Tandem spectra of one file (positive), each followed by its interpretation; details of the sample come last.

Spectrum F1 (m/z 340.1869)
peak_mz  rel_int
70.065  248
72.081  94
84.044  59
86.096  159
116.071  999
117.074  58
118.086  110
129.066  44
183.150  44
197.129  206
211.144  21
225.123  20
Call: Tentatively CCC(C)C(NC(=O)C1CCC(=O)N1)C(=O)N1CCCC1C(=O)O or a related isomer (C16H25N3O5, [M+H]+). tR 2.7 min.
Peak assignments: m/z 70.065 C4H8N+ | m/z 72.081 C4H10N+ | m/z 84.044 C4H6NO+ | m/z 86.096 C5H12N+ | m/z 116.071 C5H10NO2+ | m/z 118.086 C5H12NO2+ | m/z 129.066 C5H9N2O2+ | m/z 183.150 C10H19N2O+ | m/z 197.129 C10H17N2O2+
Possible structures for C16H25N3O5 [M+H]+ (probability): CCC(C)C(NC(=O)C1CCC(=O)N1)C(=O)N1CCCC1C(=O)O, p=0.60 | CC(C)CC(NC(=O)C1CCC(=O)N1)C(=O)N1CCCC1C(=O)O, p=0.11 | none of these, p=0.29

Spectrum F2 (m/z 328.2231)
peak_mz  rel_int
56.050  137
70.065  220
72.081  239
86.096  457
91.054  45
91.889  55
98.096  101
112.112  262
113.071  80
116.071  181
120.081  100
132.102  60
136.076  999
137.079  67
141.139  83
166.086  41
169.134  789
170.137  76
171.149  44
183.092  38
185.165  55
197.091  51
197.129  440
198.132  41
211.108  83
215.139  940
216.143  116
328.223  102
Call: C16H30N3O4+; most likely C16H29N3O4 as [M+H]+. No structure assigned. Class: Carboxylic acids and derivatives. tR 2.7 min.
Peak assignments: m/z 56.050 C3H6N+ | m/z 70.065 C4H8N+ | m/z 72.081 C4H10N+ | m/z 86.096 C5H12N+ | m/z 91.054 C7H7+ | m/z 98.096 C6H12N+ | m/z 112.112 C7H14N+ | m/z 113.071 C5H9N2O+ | m/z 116.071 C5H10NO2+ | m/z 120.081 C8H10N+ | m/z 132.102 C6H14NO2+ | m/z 136.076 C8H10NO+ | m/z 141.139 C8H17N2+ | m/z 166.086 C9H12NO2+ | m/z 169.134 C9H17N2O+ | m/z 171.149 C9H19N2O+ | m/z 185.165 C10H21N2O+ | m/z 197.129 C10H17N2O2+ | m/z 211.108 C10H15N2O3+ | m/z 215.139 C10H19N2O3+ | m/z 328.223 C16H30N3O4+ precursor

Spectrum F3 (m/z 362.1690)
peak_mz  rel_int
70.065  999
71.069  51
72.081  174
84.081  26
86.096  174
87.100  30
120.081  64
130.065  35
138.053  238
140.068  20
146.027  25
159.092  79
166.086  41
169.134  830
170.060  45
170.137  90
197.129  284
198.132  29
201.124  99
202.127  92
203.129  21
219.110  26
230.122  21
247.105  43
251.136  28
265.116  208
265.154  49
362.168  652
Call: Tentatively CCC(C)C(NC(=O)C1CCC(=O)N1)C(=O)N1CCCC1C(=O)O or a related isomer (C16H25N3O5, [M+Na]+). This ion alone may not settle the call. tR 2.7 min.
Peak assignments: m/z 70.065 C4H8N+ | m/z 72.081 C4H10N+ | m/z 86.096 C5H12N+ | m/z 120.081 C8H10N+ | m/z 138.053 C5H9NNaO2+ | m/z 159.092 C10H11N2+ | m/z 166.086 C9H12NO2+ | m/z 169.134 C9H17N2O+ | m/z 170.060 C11H8NO+ | m/z 197.129 C10H17N2O2+ | m/z 201.124 C9H17N2O3+ | m/z 247.105 C11H16N2NaO3+ | m/z 265.116 C11H18N2NaO4+ | m/z 265.154 C14H21N2O3+ | m/z 362.168 C16H25N3NaO5+ precursor

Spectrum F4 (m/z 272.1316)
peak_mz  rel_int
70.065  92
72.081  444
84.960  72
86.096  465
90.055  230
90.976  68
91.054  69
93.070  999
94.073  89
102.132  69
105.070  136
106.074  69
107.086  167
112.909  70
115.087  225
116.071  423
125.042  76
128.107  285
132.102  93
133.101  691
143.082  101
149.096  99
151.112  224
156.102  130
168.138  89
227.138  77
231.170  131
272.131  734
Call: Ion formula probably C13H22NO3S+. tR 2.7 min.
Peak assignments: m/z 70.065 C4H8N+ | m/z 72.081 C4H10N+ | m/z 86.096 C5H12N+ | m/z 90.055 C3H8NO2+ | m/z 91.054 C7H7+ | m/z 93.070 C7H9+ | m/z 105.070 C8H9+ | m/z 107.086 C8H11+ | m/z 116.071 C5H10NO2+ | m/z 125.042 C7H9S+ | m/z 128.107 C7H14NO+ | m/z 132.102 C6H14NO2+ | m/z 133.101 C10H13+ | m/z 149.096 C10H13O+ | m/z 151.112 C10H15O+ | m/z 156.102 C8H14NO2+ | m/z 168.138 C10H18NO+ | m/z 272.131 C13H22NO3S+ precursor

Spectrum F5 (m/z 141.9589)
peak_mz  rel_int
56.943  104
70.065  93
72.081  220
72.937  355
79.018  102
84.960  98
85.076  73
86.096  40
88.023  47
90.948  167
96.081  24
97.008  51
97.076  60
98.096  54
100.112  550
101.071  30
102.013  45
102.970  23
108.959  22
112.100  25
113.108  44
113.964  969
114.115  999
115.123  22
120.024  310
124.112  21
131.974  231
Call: Likely inorganic or metal-containing ion. tR 2.7 min.

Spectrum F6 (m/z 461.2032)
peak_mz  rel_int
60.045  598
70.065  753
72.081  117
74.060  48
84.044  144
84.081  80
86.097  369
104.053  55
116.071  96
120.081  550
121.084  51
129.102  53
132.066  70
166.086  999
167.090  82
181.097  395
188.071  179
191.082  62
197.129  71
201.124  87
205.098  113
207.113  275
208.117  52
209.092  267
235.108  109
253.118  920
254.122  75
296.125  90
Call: C22H29N4O7+; most likely C22H28N4O7 as [M+H]+. No structure assigned. tR 2.7 min.
Peak assignments: m/z 60.045 C2H6NO+ | m/z 70.065 C4H8N+ | m/z 72.081 C4H10N+ | m/z 74.060 C3H8NO+ | m/z 84.044 C4H6NO+ | m/z 84.081 C5H10N+ | m/z 86.097 C5H12N+ | m/z 116.071 C5H10NO2+ | m/z 120.081 C8H10N+ | m/z 129.102 C6H13N2O+ | m/z 132.066 C5H10NO3+ | m/z 166.086 C9H12NO2+ | m/z 181.097 C9H13N2O2+ | m/z 188.071 C11H10NO2+ | m/z 191.082 C10H11N2O2+ | m/z 197.129 C10H17N2O2+ | m/z 201.124 C9H17N2O3+ | m/z 205.098 C11H13N2O2+ | m/z 207.113 C11H15N2O2+ | m/z 209.092 C10H13N2O3+ | m/z 235.108 C12H15N2O3+ | m/z 253.118 C12H17N2O4+ | m/z 296.125 C13H18N3O5+

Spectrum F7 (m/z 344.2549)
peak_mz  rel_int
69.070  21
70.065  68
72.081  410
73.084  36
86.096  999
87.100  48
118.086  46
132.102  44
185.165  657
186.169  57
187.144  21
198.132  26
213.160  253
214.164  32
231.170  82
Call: Tentatively Val-Leu-Ile, CCC(C)C(NC(=O)C(CC(C)C)NC(=O)C(N)C(C)C)C(=O)O or a related isomer (C17H33N3O4, [M+H]+). tR 2.7 min.
Peak assignments: m/z 70.065 C4H8N+ | m/z 72.081 C4H10N+ | m/z 86.096 C5H12N+ | m/z 118.086 C5H12NO2+ | m/z 132.102 C6H14NO2+ | m/z 185.165 C10H21N2O+ | m/z 213.160 C11H21N2O2+ | m/z 231.170 C11H23N2O3+
Possible structures for C17H33N3O4 [M+H]+ (probability): Val-Ile-Ile, CCC(C)C(NC(=O)C(NC(=O)C(N)C(C)C)C(C)CC)C(=O)O, p=0.06 | Val-Ile-Leu, CCC(C)C(NC(=O)C(N)C(C)C)C(=O)NC(CC(C)C)C(=O)O, p=0.04 | Val-Leu-Ile, CCC(C)C(NC(=O)C(CC(C)C)NC(=O)C(N)C(C)C)C(=O)O, p=0.03 | none of these, p=0.87

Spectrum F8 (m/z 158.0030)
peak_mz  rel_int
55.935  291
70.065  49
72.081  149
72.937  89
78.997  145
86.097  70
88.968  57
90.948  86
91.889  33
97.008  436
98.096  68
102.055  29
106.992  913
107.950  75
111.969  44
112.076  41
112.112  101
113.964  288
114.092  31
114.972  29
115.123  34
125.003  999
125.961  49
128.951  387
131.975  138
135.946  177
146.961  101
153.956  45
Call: No formula scored well. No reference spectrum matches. tR 2.7 min.

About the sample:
Organism: Prevotella stercorea
MS platform: Q Exactive
Preparation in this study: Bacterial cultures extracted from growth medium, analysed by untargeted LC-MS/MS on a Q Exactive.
Run details: strain: G000235885 | Leyella stercorea DSM 18206; treatment: no bile acids (control); time: 72 h; material: bacterial culture
Dataset: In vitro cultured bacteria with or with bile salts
Keywords: Bile acids, Mono-culture
